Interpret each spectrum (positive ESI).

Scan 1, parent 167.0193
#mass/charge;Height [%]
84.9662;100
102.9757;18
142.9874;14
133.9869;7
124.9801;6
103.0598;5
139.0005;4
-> Likely inorganic or metal-containing ion. RT = 4.3 min

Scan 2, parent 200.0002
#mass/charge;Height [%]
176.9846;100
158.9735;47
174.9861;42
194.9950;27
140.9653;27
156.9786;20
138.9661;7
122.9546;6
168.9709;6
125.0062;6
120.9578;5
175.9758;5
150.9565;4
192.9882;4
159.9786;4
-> Likely inorganic or metal-containing ion. RT = 4.4 min

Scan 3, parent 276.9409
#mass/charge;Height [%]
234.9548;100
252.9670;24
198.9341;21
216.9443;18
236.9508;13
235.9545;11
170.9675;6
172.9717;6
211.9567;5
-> Likely inorganic or metal-containing ion. RT = 4.4 min

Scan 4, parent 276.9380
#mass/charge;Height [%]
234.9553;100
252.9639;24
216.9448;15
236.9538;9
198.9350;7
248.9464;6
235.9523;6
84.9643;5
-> Likely inorganic or metal-containing ion. RT = 4.5 min

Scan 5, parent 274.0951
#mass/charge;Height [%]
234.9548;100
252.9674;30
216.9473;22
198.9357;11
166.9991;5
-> Likely inorganic or metal-containing ion. RT = 4.5 min

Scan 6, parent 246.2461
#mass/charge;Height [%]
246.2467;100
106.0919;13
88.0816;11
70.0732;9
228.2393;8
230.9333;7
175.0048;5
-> Ion formula probably C14H32NO2+. A better scan would help confirm this. RT = 4.7 min

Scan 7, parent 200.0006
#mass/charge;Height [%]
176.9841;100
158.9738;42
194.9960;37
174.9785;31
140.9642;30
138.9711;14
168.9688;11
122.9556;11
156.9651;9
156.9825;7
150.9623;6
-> Likely inorganic or metal-containing ion. RT = 4.9 min

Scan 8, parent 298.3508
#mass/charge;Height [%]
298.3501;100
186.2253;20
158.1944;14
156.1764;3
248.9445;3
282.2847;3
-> Ion formula probably C20H44N+. A better scan would help confirm this. RT = 6.7 min

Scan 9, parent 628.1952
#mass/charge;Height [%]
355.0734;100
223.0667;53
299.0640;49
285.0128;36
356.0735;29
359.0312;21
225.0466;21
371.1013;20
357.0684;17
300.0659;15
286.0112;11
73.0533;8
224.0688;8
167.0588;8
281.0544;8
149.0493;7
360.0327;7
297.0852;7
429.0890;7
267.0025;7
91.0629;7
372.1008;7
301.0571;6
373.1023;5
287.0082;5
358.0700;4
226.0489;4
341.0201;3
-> Likely siloxane background ion. RT = 8.8 min

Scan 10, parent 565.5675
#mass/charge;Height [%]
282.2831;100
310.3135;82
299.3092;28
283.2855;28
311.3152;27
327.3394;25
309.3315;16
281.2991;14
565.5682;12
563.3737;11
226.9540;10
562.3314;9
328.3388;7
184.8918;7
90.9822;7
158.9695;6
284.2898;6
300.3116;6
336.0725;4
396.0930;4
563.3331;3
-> Ranked ion formulas (unconfirmed): C36H73N2O2+ 0.31. RT = 9.8 min

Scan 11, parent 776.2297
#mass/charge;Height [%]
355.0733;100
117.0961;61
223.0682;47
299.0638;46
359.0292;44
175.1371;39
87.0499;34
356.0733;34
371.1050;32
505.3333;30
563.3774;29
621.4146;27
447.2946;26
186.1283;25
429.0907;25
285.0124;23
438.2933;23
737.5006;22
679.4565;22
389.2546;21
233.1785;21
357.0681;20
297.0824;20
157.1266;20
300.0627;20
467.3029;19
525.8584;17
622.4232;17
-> Ion formula probably C32H42NO21+. RT = 9.8 min.
Peaks:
429.0907 C14H21O15+
357.0681 C11H17O13+
355.0733 C8H19O15+
299.0638 C9H15O11+
297.0824 C10H17O10+
285.0124 C7H9O12+
186.1283 C13H16N+

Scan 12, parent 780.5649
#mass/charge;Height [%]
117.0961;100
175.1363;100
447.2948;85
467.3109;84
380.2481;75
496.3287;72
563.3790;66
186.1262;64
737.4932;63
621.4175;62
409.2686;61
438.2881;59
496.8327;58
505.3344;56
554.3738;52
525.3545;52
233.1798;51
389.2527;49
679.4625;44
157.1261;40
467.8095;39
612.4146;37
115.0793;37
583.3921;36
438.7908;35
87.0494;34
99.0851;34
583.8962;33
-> Ion formula probably C44H79NO8P+. A better scan would help confirm this. RT = 9.9 min

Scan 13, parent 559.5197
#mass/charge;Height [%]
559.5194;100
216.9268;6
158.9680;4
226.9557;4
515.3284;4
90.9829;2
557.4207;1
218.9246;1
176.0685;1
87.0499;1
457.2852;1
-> Likely inorganic or metal-containing ion. RT = 11.4 min

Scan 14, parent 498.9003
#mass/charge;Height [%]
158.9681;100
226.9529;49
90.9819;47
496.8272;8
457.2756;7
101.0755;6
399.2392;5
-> Likely salt cluster ion: C7H3O10F6Na6+. RT = 11.7 min

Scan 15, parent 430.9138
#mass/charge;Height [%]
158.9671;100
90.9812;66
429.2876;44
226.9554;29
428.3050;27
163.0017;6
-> Likely salt cluster ion: C6H6O12Na7+. RT = 11.9 min

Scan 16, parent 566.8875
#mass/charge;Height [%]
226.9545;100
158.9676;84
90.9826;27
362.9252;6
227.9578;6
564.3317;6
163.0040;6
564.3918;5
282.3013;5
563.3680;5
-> Likely inorganic or metal-containing ion. RT = 11.9 min

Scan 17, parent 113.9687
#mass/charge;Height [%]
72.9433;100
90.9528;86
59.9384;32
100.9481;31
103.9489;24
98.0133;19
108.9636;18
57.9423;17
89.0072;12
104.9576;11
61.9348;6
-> Likely inorganic or metal-containing ion. RT = 12.4 min

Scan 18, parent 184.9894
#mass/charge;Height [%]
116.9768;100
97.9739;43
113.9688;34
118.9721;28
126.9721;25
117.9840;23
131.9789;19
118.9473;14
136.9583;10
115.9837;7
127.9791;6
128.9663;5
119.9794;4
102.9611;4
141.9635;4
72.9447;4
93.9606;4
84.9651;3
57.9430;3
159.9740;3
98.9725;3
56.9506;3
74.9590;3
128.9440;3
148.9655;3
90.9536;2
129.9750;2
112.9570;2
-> Likely inorganic or metal-containing ion. RT = 12.4 min

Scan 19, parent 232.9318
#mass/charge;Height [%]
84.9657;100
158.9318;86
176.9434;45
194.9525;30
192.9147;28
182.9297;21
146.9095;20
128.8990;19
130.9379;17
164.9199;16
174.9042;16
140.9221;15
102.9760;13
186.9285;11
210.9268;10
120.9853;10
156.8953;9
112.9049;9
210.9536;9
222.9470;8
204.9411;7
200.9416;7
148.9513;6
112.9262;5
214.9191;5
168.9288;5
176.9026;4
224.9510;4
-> Likely inorganic or metal-containing ion. RT = 12.4 min

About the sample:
Mass spectrometer: impact
Sample: run type: blank; method: LC-MS C18 positive ESI, maXis Impact
